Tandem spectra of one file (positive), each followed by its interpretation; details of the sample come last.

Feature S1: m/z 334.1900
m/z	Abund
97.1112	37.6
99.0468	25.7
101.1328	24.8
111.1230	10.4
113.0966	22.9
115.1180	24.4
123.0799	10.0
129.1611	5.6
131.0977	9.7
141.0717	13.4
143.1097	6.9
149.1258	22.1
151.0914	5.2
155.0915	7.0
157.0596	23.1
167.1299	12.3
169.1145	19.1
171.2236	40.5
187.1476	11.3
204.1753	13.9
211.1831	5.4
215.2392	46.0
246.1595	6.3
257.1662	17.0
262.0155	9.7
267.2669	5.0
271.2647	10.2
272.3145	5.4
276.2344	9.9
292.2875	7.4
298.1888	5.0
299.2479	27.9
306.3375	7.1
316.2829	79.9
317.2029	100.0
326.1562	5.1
Small ions: 113.0966 C7H13O+, 101.1328 C7H17+. tR 483 s.

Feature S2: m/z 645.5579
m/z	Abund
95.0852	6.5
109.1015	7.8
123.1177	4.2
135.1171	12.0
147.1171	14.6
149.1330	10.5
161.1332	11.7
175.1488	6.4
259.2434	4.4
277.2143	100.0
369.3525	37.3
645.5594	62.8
Tentatively the lipid CE 16:1 (C43H74O2, [M+Na]+). tR 1710 s.

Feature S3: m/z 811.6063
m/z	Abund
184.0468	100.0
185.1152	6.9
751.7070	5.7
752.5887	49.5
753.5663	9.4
Tentative composition C46H85NO8P+. The selected precursor is its M+1 isotope peak. tR 1255 s.

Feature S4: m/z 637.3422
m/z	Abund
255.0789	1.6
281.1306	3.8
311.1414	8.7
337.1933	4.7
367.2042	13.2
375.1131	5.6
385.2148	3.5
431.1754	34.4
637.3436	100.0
Ranked ion formulas (unconfirmed): C34H55O7P2+, score 0.52. The first would be C34H54O7P2 as [M+H]+. tR 948 s.

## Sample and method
Organism or sample type: Homo sapiens
MS platform: LTQ Velos ETD
Preparation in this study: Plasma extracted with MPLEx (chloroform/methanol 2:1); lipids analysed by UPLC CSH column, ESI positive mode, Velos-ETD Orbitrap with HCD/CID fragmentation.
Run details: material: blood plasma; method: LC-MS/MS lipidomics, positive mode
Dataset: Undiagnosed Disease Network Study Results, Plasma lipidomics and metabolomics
